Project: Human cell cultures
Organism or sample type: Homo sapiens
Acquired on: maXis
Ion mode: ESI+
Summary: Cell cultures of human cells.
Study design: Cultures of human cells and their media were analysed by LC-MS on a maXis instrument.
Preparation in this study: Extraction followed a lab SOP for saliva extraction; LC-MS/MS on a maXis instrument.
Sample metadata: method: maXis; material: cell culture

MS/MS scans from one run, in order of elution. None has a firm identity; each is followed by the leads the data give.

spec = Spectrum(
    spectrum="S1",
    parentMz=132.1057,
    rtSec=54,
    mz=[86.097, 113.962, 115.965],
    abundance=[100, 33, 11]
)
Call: Ion C6H14NO2+, likely [M+H]+ of C6H13NO2; structure open. Likely class: Carboxylic acids and derivatives. Estimated probability 0.77.
Fragment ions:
86.097 C5H12N+
Structure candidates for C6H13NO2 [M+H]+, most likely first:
0.13 Isoleucine, CCC(C)C(N)C(=O)O
0.05 Leucine, CC(C)CC(N)C(=O)O
0.82 none of these

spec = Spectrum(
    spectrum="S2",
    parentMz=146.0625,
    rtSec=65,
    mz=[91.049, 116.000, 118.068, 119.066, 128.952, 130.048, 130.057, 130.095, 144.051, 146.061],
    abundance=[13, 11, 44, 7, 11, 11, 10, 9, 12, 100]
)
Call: Best ion formula, uncertain: C9H8NO+. This scan alone may not settle the call.

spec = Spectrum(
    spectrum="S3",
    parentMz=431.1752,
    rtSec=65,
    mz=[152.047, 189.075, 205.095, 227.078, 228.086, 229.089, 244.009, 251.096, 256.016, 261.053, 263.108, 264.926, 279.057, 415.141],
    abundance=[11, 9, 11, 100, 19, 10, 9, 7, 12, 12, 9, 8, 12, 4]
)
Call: Best ion formula, uncertain: C22H24N4NaO4+. This scan alone may not settle the call. Estimated probability 0.71.
Fragment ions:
189.075 C7H10N4NaO+
251.096 C14H11N4O+
415.141 C21H20N4NaO4+
Structure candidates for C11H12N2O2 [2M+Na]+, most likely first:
0.30 Tryptophan, NC(Cc1c[nH]c2ccccc12)C(=O)O
0.70 none of these

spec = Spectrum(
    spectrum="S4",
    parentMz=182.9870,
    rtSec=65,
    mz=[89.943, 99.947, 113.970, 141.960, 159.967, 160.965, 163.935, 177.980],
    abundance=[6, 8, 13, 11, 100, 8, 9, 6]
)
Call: Likely inorganic or metal-containing ion. Estimated probability 0.80.

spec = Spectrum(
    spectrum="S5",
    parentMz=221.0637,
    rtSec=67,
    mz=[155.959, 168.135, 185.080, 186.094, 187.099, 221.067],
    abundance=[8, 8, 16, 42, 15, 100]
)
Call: Likely calcium adduct ion: CaC9H13N2O2+. This scan alone may not settle the call. Estimated probability 0.69.

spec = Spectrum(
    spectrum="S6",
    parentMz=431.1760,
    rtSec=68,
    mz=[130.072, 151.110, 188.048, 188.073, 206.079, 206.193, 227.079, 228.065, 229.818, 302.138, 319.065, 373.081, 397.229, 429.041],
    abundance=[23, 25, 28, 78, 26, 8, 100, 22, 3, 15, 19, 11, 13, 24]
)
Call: Best ion formula, uncertain: C22H24N4NaO4+. Another ion of the same compound would help confirm this. Estimated probability 0.67.
Fragment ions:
188.073 C11H10NO2+
206.079 C9H13NNaO3+

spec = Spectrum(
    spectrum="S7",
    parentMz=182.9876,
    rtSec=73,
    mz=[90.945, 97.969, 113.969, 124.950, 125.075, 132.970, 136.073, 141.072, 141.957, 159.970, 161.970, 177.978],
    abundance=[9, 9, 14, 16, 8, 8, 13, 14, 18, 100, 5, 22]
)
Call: Likely inorganic or metal-containing ion. Estimated probability 0.80.

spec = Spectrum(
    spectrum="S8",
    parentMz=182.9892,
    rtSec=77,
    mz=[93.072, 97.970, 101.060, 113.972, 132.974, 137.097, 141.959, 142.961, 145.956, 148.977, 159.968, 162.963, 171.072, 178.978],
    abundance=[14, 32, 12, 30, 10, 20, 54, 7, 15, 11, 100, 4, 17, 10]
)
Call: Best ion formula, uncertain: C9H4NaOS+. This scan alone may not settle the call. Much of the strong signal is not assigned to this ion.

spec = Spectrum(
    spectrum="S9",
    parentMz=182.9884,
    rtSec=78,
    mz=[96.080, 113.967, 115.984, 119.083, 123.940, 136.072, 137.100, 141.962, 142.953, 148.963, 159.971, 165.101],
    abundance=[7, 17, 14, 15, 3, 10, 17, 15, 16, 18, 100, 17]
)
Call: Best ion formula, uncertain: C9H4NaOS+. This scan alone may not settle the call. Much of the strong signal is not assigned to this ion.

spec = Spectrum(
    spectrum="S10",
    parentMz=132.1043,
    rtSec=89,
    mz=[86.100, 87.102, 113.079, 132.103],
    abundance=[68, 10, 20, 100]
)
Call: Ion formula C6H14NO2+; adduct and structure open. This scan alone may not settle the call.

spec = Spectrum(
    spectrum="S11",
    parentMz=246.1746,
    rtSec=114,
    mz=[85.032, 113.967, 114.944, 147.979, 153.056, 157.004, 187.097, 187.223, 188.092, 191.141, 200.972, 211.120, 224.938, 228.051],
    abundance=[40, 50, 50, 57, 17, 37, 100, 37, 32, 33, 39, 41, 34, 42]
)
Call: Best ion formula, uncertain: C12H24NO4+. This scan alone may not settle the call.

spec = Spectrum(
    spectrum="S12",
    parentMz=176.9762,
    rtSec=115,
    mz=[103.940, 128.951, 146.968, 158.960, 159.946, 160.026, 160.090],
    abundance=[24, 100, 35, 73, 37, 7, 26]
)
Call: Likely inorganic or metal-containing ion. This scan alone may not settle the call. Estimated probability 0.75.

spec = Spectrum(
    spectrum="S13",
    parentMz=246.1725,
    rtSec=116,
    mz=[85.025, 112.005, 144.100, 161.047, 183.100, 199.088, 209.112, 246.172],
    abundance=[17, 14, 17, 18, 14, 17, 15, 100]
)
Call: Best ion formula, uncertain: C12H24NO4+. This scan alone may not settle the call.

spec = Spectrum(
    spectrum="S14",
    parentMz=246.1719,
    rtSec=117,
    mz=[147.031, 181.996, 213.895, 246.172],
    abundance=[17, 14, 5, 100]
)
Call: Ion formula C12H24NO4+; adduct and structure open. This scan alone may not settle the call.

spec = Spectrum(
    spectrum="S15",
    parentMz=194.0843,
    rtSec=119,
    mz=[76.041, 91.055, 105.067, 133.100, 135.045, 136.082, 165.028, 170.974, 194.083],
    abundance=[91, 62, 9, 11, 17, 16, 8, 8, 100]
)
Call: Formula candidates: C10H12NO3+ (58% of fragment height). By mass alone: 76.041 C2H6NO2+.

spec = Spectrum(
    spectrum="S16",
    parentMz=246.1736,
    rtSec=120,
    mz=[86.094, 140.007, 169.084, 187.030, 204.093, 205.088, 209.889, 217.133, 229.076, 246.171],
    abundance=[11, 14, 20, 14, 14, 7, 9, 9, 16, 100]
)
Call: Best ion formula, uncertain: C12H24NO4+. This scan alone may not settle the call.

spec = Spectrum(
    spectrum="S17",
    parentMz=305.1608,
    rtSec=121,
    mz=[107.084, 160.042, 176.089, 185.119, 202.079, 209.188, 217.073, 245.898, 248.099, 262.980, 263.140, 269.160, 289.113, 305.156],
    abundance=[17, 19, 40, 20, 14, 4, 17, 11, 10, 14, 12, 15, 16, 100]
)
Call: Best ion formula, uncertain: C12H26NaO7+. Another ion of the same compound would help confirm this.

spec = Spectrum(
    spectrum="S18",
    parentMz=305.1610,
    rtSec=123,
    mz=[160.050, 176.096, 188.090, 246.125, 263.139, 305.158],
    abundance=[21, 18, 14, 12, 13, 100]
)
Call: Best ion formula, uncertain: C12H26NaO7+. Another ion of the same compound would help confirm this.

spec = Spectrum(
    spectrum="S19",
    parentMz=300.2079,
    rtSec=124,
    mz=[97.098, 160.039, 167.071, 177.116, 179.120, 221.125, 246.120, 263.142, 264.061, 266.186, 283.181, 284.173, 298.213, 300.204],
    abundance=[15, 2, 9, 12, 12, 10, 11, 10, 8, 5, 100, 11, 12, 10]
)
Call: Formula candidates: C16H31NO2P+ (40% of fragment height). Precursor loses NH3 to 283.181.

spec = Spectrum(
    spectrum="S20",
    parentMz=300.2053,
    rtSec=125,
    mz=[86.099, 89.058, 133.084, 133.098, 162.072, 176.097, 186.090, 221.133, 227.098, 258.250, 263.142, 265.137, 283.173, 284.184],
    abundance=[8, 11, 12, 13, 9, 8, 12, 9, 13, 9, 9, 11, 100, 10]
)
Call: Best ion formula, uncertain: C12H30NO7+. This scan alone may not settle the call.

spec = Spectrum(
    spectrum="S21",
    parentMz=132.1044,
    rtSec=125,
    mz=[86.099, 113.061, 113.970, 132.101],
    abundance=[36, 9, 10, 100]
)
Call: Ion C6H14NO2+, likely [M+H]+ of C6H13NO2; structure open. Likely class: Carboxylic acids and derivatives. This scan alone may not settle the call. Estimated probability 0.86.
Fragment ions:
86.099 C5H12N+
132.101 C6H14NO2+ (precursor)
Structure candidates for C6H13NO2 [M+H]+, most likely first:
0.40 Leucine, CC(C)CC(N)C(=O)O
0.09 Isoleucine, CCC(C)C(N)C(=O)O
0.51 none of these

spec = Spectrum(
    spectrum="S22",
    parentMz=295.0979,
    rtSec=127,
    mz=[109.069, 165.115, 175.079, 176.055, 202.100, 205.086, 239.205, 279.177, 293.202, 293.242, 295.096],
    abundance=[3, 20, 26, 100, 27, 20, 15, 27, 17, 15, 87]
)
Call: Best ion formula, uncertain: C14H11N6O2+. This scan alone may not settle the call.

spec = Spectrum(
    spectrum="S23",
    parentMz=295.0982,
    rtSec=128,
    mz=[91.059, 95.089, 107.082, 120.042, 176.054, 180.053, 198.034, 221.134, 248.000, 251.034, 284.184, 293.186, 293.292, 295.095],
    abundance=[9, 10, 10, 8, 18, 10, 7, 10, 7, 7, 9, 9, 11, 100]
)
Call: Best ion formula, uncertain: C14H11N6O2+. This scan alone may not settle the call.

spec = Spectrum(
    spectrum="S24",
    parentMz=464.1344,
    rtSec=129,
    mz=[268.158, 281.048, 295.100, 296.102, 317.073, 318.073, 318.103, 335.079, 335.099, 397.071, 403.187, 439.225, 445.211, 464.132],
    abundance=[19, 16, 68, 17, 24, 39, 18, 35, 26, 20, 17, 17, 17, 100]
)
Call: Tentatively folic acid, Nc1nc(=O)c2nc(CNc3ccc(C(=O)NC(CCC(=O)O)C(=O)O)cc3)cnc2[nH]1 or a related isomer (C19H19N7O6, [M+Na]+). Estimated probability 0.60.
Fragment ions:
268.158 C15H18N5+
317.073 C13H14N2NaO6+
318.073 C13H9N7NaO2+
318.103 C17H12N5O2+
464.132 C19H19N7NaO6+ (precursor)
Structure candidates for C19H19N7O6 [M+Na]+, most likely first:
0.47 folic acid, Nc1nc(=O)c2nc(CNc3ccc(C(=O)NC(CCC(=O)O)C(=O)O)cc3)cnc2[nH]1
0.03 Nc1nc(N)c2nc(COc3ccc(C(=O)NC(CCC(=O)O)C(=O)O)cc3)cnc2n1
0.50 none of these

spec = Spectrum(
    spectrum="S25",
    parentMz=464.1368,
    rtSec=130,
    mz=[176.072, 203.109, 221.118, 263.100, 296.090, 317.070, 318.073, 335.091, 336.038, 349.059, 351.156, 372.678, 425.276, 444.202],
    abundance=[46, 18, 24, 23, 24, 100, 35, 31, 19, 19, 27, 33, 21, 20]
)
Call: Tentatively folic acid, Nc1nc(=O)c2nc(CNc3ccc(C(=O)NC(CCC(=O)O)C(=O)O)cc3)cnc2[nH]1 (C19H19N7O6, [M+Na]+). This scan alone may not settle the call. Estimated probability 0.61.
Fragment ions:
176.072 C10H10NO2+
203.109 C13H15O2+
317.070 C17H9N4O3+
351.156 C18H19N6O2+
Structure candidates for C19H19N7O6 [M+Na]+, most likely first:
0.61 folic acid, Nc1nc(=O)c2nc(CNc3ccc(C(=O)NC(CCC(=O)O)C(=O)O)cc3)cnc2[nH]1
0.39 none of these

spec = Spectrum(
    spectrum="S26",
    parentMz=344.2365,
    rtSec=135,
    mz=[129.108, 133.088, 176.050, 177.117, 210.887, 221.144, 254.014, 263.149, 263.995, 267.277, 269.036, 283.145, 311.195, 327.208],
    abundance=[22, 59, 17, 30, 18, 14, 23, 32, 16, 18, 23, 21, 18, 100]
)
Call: Formula candidates: C17H34N3O2S+ (55% of fragment height). Precursor loses NH3 to 327.208.

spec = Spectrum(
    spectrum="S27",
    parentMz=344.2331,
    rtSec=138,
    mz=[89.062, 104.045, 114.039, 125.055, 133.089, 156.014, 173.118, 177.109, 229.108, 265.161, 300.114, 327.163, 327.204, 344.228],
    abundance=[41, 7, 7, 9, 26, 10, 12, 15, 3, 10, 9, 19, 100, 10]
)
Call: Best ion formula, uncertain: C14H34NO8+. This scan alone may not settle the call. Estimated probability 0.74.
Fragment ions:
156.014 C2H6NO7+
173.118 C9H17O3+
327.204 C14H31O8+
344.228 C14H34NO8+ (precursor)

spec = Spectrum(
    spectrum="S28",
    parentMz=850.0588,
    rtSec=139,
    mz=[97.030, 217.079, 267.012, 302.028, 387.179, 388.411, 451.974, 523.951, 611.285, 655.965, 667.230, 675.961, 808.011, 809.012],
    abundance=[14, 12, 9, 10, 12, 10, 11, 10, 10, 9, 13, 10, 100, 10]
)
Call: Precursor loses C3H6 to 808.011. By mass alone: 97.030 C5H5O2+.

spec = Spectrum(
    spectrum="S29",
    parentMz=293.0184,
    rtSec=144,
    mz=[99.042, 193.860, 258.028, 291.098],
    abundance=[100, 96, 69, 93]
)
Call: Best ion formula, uncertain: C9H10N4NaO2S2+. Another ion of the same compound would help confirm this.
